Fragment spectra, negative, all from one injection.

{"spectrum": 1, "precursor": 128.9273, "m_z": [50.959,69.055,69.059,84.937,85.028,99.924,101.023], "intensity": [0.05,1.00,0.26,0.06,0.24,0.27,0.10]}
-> Likely inorganic or metal-containing ion. This scan alone may not settle the call. Confidence 0.78. The spectrum may be mixed. RT = 19.1 min Collision energy 21.5.

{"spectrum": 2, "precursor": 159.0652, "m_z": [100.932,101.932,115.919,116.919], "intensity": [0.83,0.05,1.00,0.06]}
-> Likely inorganic or metal-containing ion. Confidence 0.80. The spectrum may be mixed. RT = 19.1 min Collision energy 21.5.

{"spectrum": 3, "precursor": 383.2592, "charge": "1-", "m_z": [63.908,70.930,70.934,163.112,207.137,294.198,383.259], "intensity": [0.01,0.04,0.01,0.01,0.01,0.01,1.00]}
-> Ion C25H35O3-, likely [M-H]- of C25H36O3; structure open. RT = 19.1 min Collision energy 21.5.

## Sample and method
Sample origin: Solanum lycopersicum
MS platform: Thermo Q Exactive Plus Orbitrap
Study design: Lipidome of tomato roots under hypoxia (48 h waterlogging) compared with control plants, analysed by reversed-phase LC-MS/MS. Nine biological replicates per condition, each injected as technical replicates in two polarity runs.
This injection: treatment: hypoxia (48 h waterlogging); method: C30 reversed phase, negative mode; strain: Moneymaker; extract: isopropanol/chloroform/methanol lipid extraction; material: roots
Data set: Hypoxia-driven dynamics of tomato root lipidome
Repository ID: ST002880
